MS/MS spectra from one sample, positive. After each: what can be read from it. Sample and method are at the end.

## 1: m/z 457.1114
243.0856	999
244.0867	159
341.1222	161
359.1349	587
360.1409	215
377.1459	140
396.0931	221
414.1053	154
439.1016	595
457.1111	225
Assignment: Neutral losses: HNCO to 414.1053. Assigned ions: 414.1053 C16H21N3O8P+, 396.0931 C16H19N3O7P+. Likely flavin mononucleotide, Cc1cc2nc3c(O)nc(=O)nc-3n(CC(O)C(O)C(O)COP(=O)(O)O)c2cc1C (C17H21N4O9P, [M+H]+). RT 151 s.
Structure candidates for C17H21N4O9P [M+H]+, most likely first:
  flavin mononucleotide, Cc1cc2nc3c(O)nc(=O)nc-3n(CC(O)C(O)C(O)COP(=O)(O)O)c2cc1C 85%
  Cc1cc2nc3c(=O)[nH]c(=O)nc-3n(CC(O)C(OP(=O)(O)O)C(O)CO)c2cc1C 3%
  other 12%

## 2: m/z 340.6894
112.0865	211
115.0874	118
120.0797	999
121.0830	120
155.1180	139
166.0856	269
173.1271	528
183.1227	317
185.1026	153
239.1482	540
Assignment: Fragments with one fitting formula: 120.0797 C8H10N+, 112.0865 C5H10N3+. No confident formula. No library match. RT 157 s.

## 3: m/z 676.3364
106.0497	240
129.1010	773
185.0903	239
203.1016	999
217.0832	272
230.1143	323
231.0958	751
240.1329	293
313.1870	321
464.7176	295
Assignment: Fragments with one fitting formula: 106.0497 C3H8NO3+. No confident formula. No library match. RT 162 s.

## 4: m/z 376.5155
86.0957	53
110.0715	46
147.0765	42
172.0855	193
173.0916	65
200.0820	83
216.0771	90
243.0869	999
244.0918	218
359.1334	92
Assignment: Fragments with one fitting formula: 172.0855 C10H10N3+, 86.0957 C5H12N+. No confident formula. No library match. RT 167 s.

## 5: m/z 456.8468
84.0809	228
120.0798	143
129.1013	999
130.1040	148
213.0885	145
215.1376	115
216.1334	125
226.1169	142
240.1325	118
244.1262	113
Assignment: Fragments with one fitting formula: 129.1013 C6H13N2O+, 120.0798 C8H10N+, 84.0809 C5H10N+. No confident formula. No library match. RT 189 s.

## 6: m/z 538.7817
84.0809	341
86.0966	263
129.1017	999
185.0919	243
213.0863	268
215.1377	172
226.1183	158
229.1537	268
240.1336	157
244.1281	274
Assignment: Fragments with one fitting formula: 129.1017 C6H13N2O+, 86.0966 C5H12N+, 84.0809 C5H10N+. No confident formula. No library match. RT 190 s.

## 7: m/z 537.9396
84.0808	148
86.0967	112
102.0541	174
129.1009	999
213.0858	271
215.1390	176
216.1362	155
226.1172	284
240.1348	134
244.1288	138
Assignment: Fragments with one fitting formula: 102.0541 C4H8NO2+, 84.0808 C5H10N+. No confident formula. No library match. RT 191 s.

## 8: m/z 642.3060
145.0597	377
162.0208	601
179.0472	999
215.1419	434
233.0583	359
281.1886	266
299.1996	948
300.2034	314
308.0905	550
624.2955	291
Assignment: Peaks explained: 299.1996 C20H27O2+, 179.0472 C5H11N2O3S+, 162.0208 C5H8NO3S+. [M+H]+ of C30H47N3O10S; a weak lead is prostaglandin A2-S-(R)-glutathione, CCCCCC(O)C=CC1C(SCC(NC(=O)CCC(N)C(=O)O)C(=O)NCC(=O)O)CC(=O)C1CC=CCCCC(=O)O or something close to it. RT 260 s.
Structure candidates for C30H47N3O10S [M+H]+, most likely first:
  prostaglandin J2-S-(S)-glutathione, CCCCCC(O)C=CC1C(=O)CC(SCC(NC(=O)CCC(N)C(=O)O)C(=O)NCC(=O)O)C1CC=CCCCC(=O)O 28%
  prostaglandin A2-S-(R)-glutathione, CCCCCC(O)C=CC1C(SCC(NC(=O)CCC(N)C(=O)O)C(=O)NCC(=O)O)CC(=O)C1CC=CCCCC(=O)O 18%
  other 54%

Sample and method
Species: Mus musculus
Mass spectrometer: impact
Sample: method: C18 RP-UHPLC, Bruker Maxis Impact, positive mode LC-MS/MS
